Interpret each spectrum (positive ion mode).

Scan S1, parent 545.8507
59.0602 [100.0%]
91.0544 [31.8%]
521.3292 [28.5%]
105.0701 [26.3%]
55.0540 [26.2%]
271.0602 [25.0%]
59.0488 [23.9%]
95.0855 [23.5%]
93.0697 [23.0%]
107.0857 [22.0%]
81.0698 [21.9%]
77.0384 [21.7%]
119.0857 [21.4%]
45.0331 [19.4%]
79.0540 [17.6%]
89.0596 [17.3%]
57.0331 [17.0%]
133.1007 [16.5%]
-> Low-mass fragments fit 119.0857 C9H11+, 107.0857 C8H11+, 105.0701 C8H9+, 95.0855 C7H11+, 93.0697 C7H9+, 91.0544 C7H7+, 89.0596 C4H9O2+, 81.0698 C6H9+, 79.0540 C6H7+, 77.0384 C6H5+, 59.0602 C2H7N2+, 59.0488 C3H7O+, 57.0331 C3H5O+, 55.0540 C4H7+, 45.0331 C2H5O+. Possible markers: 91.0544 (benzyl or tropylium), 89.0596 (polyethylene glycol unit). tR 700 s.

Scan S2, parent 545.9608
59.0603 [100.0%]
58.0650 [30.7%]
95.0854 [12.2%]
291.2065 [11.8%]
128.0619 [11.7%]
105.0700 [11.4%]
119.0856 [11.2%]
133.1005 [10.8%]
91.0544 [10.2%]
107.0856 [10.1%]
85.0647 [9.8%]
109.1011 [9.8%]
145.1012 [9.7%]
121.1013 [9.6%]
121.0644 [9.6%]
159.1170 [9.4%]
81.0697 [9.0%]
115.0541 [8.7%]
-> Low-mass fragments fit 159.1170 C12H15+, 145.1012 C11H13+, 121.1013 C9H13+, 119.0856 C9H11+, 115.0541 C9H7+, 109.1011 C8H13+, 107.0856 C8H11+, 105.0700 C8H9+, 95.0854 C7H11+, 91.0544 C7H7+, 85.0647 C5H9O+, 81.0697 C6H9+, 59.0603 C2H7N2+, 58.0650 C3H8N+. tR 736 s.

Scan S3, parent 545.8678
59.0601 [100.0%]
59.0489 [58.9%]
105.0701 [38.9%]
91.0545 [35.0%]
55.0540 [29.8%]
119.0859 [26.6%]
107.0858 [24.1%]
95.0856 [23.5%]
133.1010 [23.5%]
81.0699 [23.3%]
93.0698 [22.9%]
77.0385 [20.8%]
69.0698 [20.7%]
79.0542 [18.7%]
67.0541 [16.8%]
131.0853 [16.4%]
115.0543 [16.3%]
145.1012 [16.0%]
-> Low-mass fragments fit 145.1012 C11H13+, 131.0853 C10H11+, 119.0859 C9H11+, 115.0543 C9H7+, 107.0858 C8H11+, 105.0701 C8H9+, 95.0856 C7H11+, 93.0698 C7H9+, 91.0545 C7H7+, 81.0699 C6H9+, 79.0542 C6H7+, 77.0385 C6H5+, 69.0698 C5H9+, 67.0541 C5H7+, 59.0601 C2H7N2+, 59.0489 C3H7O+, 55.0540 C4H7+. Possible markers: 91.0545 (benzyl or tropylium). tR 717 s.

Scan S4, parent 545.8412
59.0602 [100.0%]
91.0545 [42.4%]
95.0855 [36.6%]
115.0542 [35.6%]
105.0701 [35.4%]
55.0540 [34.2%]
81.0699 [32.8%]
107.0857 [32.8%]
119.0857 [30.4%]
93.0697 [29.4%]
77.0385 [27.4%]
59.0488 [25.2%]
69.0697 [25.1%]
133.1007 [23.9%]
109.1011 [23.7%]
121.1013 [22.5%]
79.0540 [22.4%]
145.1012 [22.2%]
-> Low-mass fragments fit 145.1012 C11H13+, 121.1013 C9H13+, 119.0857 C9H11+, 115.0542 C9H7+, 109.1011 C8H13+, 107.0857 C8H11+, 105.0701 C8H9+, 95.0855 C7H11+, 93.0697 C7H9+, 91.0545 C7H7+, 81.0699 C6H9+, 79.0540 C6H7+, 77.0385 C6H5+, 69.0697 C5H9+, 59.0602 C2H7N2+, 59.0488 C3H7O+, 55.0540 C4H7+. Possible markers: 91.0545 (benzyl or tropylium). tR 706 s.

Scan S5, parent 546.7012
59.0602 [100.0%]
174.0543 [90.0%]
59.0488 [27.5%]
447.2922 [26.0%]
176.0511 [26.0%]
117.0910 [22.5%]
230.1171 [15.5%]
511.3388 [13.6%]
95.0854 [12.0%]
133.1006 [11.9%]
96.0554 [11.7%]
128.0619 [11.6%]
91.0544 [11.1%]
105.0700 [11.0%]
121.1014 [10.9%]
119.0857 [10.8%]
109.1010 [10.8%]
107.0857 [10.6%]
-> Low-mass fragments fit 121.1014 C9H13+, 119.0857 C9H11+, 117.0910 C6H13O2+, 109.1010 C8H13+, 107.0857 C8H11+, 105.0700 C8H9+, 96.0554 C4H6N3+, 95.0854 C7H11+, 91.0544 C7H7+, 59.0602 C2H7N2+, 59.0488 C3H7O+. tR 713 s.

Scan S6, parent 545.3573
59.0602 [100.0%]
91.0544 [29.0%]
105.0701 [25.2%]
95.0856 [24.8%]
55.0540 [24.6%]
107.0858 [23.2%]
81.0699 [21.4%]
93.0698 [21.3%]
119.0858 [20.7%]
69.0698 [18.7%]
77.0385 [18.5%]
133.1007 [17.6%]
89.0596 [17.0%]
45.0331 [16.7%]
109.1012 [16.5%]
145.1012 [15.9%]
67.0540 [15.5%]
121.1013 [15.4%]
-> Low-mass fragments fit 145.1012 C11H13+, 121.1013 C9H13+, 119.0858 C9H11+, 109.1012 C8H13+, 107.0858 C8H11+, 105.0701 C8H9+, 95.0856 C7H11+, 93.0698 C7H9+, 91.0544 C7H7+, 89.0596 C4H9O2+, 81.0699 C6H9+, 77.0385 C6H5+, 69.0698 C5H9+, 67.0540 C5H7+, 59.0602 C2H7N2+, 55.0540 C4H7+, 45.0331 C2H5O+. Possible markers: 91.0544 (benzyl or tropylium), 89.0596 (polyethylene glycol unit). Ranked ion formulas (unconfirmed): C31H49N2O6+ (96% of fragment height). tR 725 s.

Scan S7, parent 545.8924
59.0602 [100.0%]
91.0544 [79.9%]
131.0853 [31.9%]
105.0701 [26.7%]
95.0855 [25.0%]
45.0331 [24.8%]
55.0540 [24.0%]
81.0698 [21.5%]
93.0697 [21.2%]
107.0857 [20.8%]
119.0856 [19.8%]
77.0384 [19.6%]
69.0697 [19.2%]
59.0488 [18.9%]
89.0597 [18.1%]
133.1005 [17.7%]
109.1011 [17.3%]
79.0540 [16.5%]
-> Low-mass fragments fit 131.0853 C10H11+, 119.0856 C9H11+, 109.1011 C8H13+, 107.0857 C8H11+, 105.0701 C8H9+, 95.0855 C7H11+, 93.0697 C7H9+, 91.0544 C7H7+, 89.0597 C4H9O2+, 81.0698 C6H9+, 79.0540 C6H7+, 77.0384 C6H5+, 69.0697 C5H9+, 59.0602 C2H7N2+, 59.0488 C3H7O+, 55.0540 C4H7+, 45.0331 C2H5O+. Possible markers: 91.0544 (benzyl or tropylium), 89.0597 (polyethylene glycol unit). tR 728 s.

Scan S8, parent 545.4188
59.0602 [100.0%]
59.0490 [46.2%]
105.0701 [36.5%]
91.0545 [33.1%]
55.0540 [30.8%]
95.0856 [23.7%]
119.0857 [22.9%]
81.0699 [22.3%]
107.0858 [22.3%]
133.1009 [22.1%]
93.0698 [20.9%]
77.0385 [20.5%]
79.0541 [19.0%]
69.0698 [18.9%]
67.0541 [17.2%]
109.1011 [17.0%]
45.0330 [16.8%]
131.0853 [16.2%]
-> Low-mass fragments fit 131.0853 C10H11+, 119.0857 C9H11+, 109.1011 C8H13+, 107.0858 C8H11+, 105.0701 C8H9+, 95.0856 C7H11+, 93.0698 C7H9+, 91.0545 C7H7+, 81.0699 C6H9+, 79.0541 C6H7+, 77.0385 C6H5+, 69.0698 C5H9+, 67.0541 C5H7+, 59.0602 C2H7N2+, 59.0490 C3H7O+, 55.0540 C4H7+. Possible markers: 91.0545 (benzyl or tropylium). tR 718 s.

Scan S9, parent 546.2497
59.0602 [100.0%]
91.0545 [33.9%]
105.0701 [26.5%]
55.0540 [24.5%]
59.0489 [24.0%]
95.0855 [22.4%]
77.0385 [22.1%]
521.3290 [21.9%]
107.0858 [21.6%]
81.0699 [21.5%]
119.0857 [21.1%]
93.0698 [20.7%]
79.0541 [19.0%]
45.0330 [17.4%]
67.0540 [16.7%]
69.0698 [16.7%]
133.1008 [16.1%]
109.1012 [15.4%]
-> Low-mass fragments fit 119.0857 C9H11+, 109.1012 C8H13+, 107.0858 C8H11+, 105.0701 C8H9+, 95.0855 C7H11+, 93.0698 C7H9+, 91.0545 C7H7+, 81.0699 C6H9+, 79.0541 C6H7+, 77.0385 C6H5+, 69.0698 C5H9+, 67.0540 C5H7+, 59.0602 C2H7N2+, 59.0489 C3H7O+, 55.0540 C4H7+. Possible markers: 91.0545 (benzyl or tropylium). Ranked ion formulas (unconfirmed): C33H32N5O3+ (87% of fragment height). tR 698 s.

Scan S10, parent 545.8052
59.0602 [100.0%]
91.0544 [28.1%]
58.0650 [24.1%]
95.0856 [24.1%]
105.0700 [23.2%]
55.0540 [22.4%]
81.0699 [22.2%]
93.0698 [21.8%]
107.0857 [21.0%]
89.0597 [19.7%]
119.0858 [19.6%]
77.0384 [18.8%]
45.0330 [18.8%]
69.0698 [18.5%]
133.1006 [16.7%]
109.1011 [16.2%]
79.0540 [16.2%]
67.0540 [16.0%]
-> Low-mass fragments fit 119.0858 C9H11+, 109.1011 C8H13+, 107.0857 C8H11+, 105.0700 C8H9+, 95.0856 C7H11+, 93.0698 C7H9+, 91.0544 C7H7+, 89.0597 C4H9O2+, 81.0699 C6H9+, 79.0540 C6H7+, 77.0384 C6H5+, 69.0698 C5H9+, 67.0540 C5H7+, 59.0602 C2H7N2+, 58.0650 C3H8N+, 55.0540 C4H7+. Possible markers: 91.0544 (benzyl or tropylium), 89.0597 (polyethylene glycol unit). tR 735 s.

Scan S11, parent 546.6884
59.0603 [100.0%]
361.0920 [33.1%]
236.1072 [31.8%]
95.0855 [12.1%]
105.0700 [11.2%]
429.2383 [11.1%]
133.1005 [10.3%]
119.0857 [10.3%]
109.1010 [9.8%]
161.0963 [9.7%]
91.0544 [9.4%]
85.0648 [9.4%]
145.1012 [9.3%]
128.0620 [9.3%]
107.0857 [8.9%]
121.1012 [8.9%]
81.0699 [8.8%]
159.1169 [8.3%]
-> Low-mass fragments fit 159.1169 C12H15+, 145.1012 C11H13+, 121.1012 C9H13+, 119.0857 C9H11+, 109.1010 C8H13+, 107.0857 C8H11+, 105.0700 C8H9+, 95.0855 C7H11+, 91.0544 C7H7+, 85.0648 C5H9O+, 81.0699 C6H9+, 59.0603 C2H7N2+. tR 720 s.

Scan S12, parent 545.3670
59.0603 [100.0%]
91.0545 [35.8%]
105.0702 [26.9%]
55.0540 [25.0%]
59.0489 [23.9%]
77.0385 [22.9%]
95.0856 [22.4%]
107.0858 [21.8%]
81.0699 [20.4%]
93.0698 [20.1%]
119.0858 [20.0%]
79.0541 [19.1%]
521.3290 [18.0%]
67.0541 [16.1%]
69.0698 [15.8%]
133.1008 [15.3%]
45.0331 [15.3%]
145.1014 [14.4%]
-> Low-mass fragments fit 145.1014 C11H13+, 119.0858 C9H11+, 107.0858 C8H11+, 105.0702 C8H9+, 95.0856 C7H11+, 93.0698 C7H9+, 91.0545 C7H7+, 81.0699 C6H9+, 79.0541 C6H7+, 77.0385 C6H5+, 69.0698 C5H9+, 67.0541 C5H7+, 59.0603 C2H7N2+, 59.0489 C3H7O+, 55.0540 C4H7+, 45.0331 C2H5O+. Possible markers: 91.0545 (benzyl or tropylium). tR 697 s.

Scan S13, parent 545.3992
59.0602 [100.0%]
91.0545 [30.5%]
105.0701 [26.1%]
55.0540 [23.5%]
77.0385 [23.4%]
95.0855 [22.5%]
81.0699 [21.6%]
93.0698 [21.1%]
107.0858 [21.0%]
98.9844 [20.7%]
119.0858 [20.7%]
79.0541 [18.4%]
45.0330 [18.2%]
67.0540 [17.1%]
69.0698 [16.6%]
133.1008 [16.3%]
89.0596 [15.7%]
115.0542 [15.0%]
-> Low-mass fragments fit 119.0858 C9H11+, 115.0542 C9H7+, 107.0858 C8H11+, 105.0701 C8H9+, 95.0855 C7H11+, 93.0698 C7H9+, 91.0545 C7H7+, 89.0596 C4H9O2+, 81.0699 C6H9+, 79.0541 C6H7+, 77.0385 C6H5+, 69.0698 C5H9+, 67.0540 C5H7+, 59.0602 C2H7N2+, 55.0540 C4H7+. Possible markers: 91.0545 (benzyl or tropylium), 89.0596 (polyethylene glycol unit). tR 690 s.

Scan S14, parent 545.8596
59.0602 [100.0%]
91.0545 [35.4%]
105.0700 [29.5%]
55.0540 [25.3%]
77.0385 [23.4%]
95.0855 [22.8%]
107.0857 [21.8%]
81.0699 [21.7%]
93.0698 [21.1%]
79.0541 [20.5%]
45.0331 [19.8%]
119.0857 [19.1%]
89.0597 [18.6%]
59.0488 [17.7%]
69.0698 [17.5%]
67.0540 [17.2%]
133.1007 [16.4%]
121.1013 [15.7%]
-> Low-mass fragments fit 121.1013 C9H13+, 119.0857 C9H11+, 107.0857 C8H11+, 105.0700 C8H9+, 95.0855 C7H11+, 93.0698 C7H9+, 91.0545 C7H7+, 89.0597 C4H9O2+, 81.0699 C6H9+, 79.0541 C6H7+, 77.0385 C6H5+, 69.0698 C5H9+, 67.0540 C5H7+, 59.0602 C2H7N2+, 59.0488 C3H7O+, 55.0540 C4H7+, 45.0331 C2H5O+. Possible markers: 91.0545 (benzyl or tropylium), 89.0597 (polyethylene glycol unit). tR 694 s.

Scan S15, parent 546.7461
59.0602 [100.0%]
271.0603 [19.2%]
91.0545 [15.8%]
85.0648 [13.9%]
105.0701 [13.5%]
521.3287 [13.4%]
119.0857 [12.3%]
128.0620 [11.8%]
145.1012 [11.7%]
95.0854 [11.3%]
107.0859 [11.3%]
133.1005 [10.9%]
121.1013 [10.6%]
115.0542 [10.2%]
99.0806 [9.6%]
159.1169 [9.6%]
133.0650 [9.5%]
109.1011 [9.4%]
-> Low-mass fragments fit 159.1169 C12H15+, 145.1012 C11H13+, 121.1013 C9H13+, 119.0857 C9H11+, 115.0542 C9H7+, 109.1011 C8H13+, 107.0859 C8H11+, 105.0701 C8H9+, 99.0806 C6H11O+, 95.0854 C7H11+, 91.0545 C7H7+, 85.0648 C5H9O+, 59.0602 C2H7N2+. Possible markers: 91.0545 (benzyl or tropylium). tR 696 s.

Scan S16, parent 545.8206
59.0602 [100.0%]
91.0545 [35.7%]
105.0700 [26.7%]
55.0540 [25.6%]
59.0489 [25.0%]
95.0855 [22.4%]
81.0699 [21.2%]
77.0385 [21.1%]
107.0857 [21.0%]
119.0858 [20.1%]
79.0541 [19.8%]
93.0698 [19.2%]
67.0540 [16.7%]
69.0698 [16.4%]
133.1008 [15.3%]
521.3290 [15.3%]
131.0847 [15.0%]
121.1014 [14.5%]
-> Low-mass fragments fit 121.1014 C9H13+, 119.0858 C9H11+, 107.0857 C8H11+, 105.0700 C8H9+, 95.0855 C7H11+, 93.0698 C7H9+, 91.0545 C7H7+, 81.0699 C6H9+, 79.0541 C6H7+, 77.0385 C6H5+, 69.0698 C5H9+, 67.0540 C5H7+, 59.0602 C2H7N2+, 59.0489 C3H7O+, 55.0540 C4H7+. Possible markers: 91.0545 (benzyl or tropylium). tR 697 s.

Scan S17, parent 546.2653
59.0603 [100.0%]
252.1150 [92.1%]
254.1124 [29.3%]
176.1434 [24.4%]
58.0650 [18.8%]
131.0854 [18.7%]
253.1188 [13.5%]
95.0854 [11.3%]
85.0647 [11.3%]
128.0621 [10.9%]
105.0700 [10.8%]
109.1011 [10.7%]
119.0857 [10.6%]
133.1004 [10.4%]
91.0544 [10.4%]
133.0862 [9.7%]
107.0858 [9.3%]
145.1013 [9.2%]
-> Low-mass fragments fit 145.1013 C11H13+, 131.0854 C10H11+, 119.0857 C9H11+, 109.1011 C8H13+, 107.0858 C8H11+, 105.0700 C8H9+, 95.0854 C7H11+, 91.0544 C7H7+, 85.0647 C5H9O+, 59.0603 C2H7N2+, 58.0650 C3H8N+. Ranked ion formulas (unconfirmed): C24H40N3O11+ (90% of fragment height). tR 732 s.

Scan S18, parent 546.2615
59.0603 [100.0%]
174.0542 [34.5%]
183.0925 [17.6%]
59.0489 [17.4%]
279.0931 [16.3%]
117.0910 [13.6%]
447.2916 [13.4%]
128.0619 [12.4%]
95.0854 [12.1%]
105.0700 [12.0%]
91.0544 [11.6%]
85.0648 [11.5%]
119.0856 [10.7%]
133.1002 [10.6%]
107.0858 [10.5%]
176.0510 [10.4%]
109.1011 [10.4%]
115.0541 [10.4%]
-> Low-mass fragments fit 119.0856 C9H11+, 117.0910 C6H13O2+, 115.0541 C9H7+, 109.1011 C8H13+, 107.0858 C8H11+, 105.0700 C8H9+, 95.0854 C7H11+, 91.0544 C7H7+, 85.0648 C5H9O+, 59.0603 C2H7N2+, 59.0489 C3H7O+. tR 710 s.

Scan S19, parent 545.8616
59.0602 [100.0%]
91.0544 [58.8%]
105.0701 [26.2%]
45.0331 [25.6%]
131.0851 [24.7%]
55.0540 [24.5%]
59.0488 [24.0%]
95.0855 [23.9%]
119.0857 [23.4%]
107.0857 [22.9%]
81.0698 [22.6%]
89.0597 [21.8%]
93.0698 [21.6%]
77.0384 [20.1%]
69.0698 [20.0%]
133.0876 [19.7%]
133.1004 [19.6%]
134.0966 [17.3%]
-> Low-mass fragments fit 134.0966 C9H12N+, 119.0857 C9H11+, 107.0857 C8H11+, 105.0701 C8H9+, 95.0855 C7H11+, 93.0698 C7H9+, 91.0544 C7H7+, 89.0597 C4H9O2+, 81.0698 C6H9+, 77.0384 C6H5+, 69.0698 C5H9+, 59.0602 C2H7N2+, 59.0488 C3H7O+, 55.0540 C4H7+, 45.0331 C2H5O+. Possible markers: 91.0544 (benzyl or tropylium), 89.0597 (polyethylene glycol unit). tR 731 s.

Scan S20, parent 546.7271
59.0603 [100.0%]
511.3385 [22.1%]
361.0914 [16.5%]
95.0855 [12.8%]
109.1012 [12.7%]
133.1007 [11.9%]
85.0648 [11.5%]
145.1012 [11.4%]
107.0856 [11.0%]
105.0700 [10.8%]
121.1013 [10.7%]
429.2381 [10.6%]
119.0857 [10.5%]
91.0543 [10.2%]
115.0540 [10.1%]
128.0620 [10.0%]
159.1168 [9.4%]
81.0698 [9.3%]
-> Low-mass fragments fit 159.1168 C12H15+, 145.1012 C11H13+, 121.1013 C9H13+, 119.0857 C9H11+, 115.0540 C9H7+, 109.1012 C8H13+, 107.0856 C8H11+, 105.0700 C8H9+, 95.0855 C7H11+, 91.0543 C7H7+, 85.0648 C5H9O+, 81.0698 C6H9+, 59.0603 C2H7N2+. tR 724 s.

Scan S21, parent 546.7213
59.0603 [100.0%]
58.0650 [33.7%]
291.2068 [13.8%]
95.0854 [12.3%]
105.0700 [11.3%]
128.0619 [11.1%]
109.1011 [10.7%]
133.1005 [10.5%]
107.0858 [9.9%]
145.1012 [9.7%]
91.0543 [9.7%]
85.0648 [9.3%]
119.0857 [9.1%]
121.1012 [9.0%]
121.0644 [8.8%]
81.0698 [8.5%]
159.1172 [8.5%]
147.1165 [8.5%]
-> Low-mass fragments fit 159.1172 C12H15+, 147.1165 C11H15+, 145.1012 C11H13+, 121.1012 C9H13+, 119.0857 C9H11+, 109.1011 C8H13+, 107.0858 C8H11+, 105.0700 C8H9+, 95.0854 C7H11+, 91.0543 C7H7+, 85.0648 C5H9O+, 81.0698 C6H9+, 59.0603 C2H7N2+, 58.0650 C3H8N+. tR 736 s.

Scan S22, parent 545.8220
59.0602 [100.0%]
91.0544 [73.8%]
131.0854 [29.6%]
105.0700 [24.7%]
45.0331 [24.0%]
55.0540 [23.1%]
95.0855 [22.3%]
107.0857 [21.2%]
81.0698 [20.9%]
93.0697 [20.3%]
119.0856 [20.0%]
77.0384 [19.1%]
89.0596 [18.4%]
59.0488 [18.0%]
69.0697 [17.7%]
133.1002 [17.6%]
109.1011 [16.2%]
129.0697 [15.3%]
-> Low-mass fragments fit 131.0854 C10H11+, 129.0697 C10H9+, 119.0856 C9H11+, 109.1011 C8H13+, 107.0857 C8H11+, 105.0700 C8H9+, 95.0855 C7H11+, 93.0697 C7H9+, 91.0544 C7H7+, 89.0596 C4H9O2+, 81.0698 C6H9+, 77.0384 C6H5+, 69.0697 C5H9+, 59.0602 C2H7N2+, 59.0488 C3H7O+, 55.0540 C4H7+, 45.0331 C2H5O+. Possible markers: 91.0544 (benzyl or tropylium), 89.0596 (polyethylene glycol unit). tR 729 s.

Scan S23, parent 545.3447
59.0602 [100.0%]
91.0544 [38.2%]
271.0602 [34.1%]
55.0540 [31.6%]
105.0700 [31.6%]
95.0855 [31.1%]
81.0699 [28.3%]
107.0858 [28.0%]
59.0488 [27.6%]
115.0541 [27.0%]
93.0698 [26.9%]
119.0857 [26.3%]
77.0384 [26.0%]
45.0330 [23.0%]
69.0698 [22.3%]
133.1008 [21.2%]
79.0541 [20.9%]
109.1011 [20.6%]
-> Low-mass fragments fit 119.0857 C9H11+, 115.0541 C9H7+, 109.1011 C8H13+, 107.0858 C8H11+, 105.0700 C8H9+, 95.0855 C7H11+, 93.0698 C7H9+, 91.0544 C7H7+, 81.0699 C6H9+, 79.0541 C6H7+, 77.0384 C6H5+, 69.0698 C5H9+, 59.0602 C2H7N2+, 59.0488 C3H7O+, 55.0540 C4H7+. Possible markers: 91.0544 (benzyl or tropylium). tR 704 s.

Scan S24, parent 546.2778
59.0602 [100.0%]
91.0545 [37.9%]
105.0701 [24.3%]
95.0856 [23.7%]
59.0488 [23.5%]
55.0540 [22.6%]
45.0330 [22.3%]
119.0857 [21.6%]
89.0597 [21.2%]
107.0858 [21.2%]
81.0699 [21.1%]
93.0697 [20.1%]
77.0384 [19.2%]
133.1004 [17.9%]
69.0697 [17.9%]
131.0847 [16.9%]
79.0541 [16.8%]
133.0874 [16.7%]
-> Low-mass fragments fit 119.0857 C9H11+, 107.0858 C8H11+, 105.0701 C8H9+, 95.0856 C7H11+, 93.0697 C7H9+, 91.0545 C7H7+, 89.0597 C4H9O2+, 81.0699 C6H9+, 79.0541 C6H7+, 77.0384 C6H5+, 69.0697 C5H9+, 59.0602 C2H7N2+, 59.0488 C3H7O+, 55.0540 C4H7+. Possible markers: 91.0545 (benzyl or tropylium), 89.0597 (polyethylene glycol unit). tR 732 s.

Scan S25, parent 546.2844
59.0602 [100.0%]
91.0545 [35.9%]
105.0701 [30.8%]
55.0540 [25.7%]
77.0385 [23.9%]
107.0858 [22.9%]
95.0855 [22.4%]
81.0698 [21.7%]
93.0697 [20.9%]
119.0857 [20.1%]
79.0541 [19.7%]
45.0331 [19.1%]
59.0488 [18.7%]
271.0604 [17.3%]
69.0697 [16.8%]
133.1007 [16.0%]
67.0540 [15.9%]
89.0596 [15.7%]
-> Low-mass fragments fit 119.0857 C9H11+, 107.0858 C8H11+, 105.0701 C8H9+, 95.0855 C7H11+, 93.0697 C7H9+, 91.0545 C7H7+, 89.0596 C4H9O2+, 81.0698 C6H9+, 79.0541 C6H7+, 77.0385 C6H5+, 69.0697 C5H9+, 67.0540 C5H7+, 59.0602 C2H7N2+, 59.0488 C3H7O+, 55.0540 C4H7+, 45.0331 C2H5O+. Possible markers: 91.0545 (benzyl or tropylium), 89.0596 (polyethylene glycol unit). Ranked ion formulas (unconfirmed): C25H44N3O8S+ (92% of fragment height). tR 694 s.

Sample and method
Study organism: Water
Sample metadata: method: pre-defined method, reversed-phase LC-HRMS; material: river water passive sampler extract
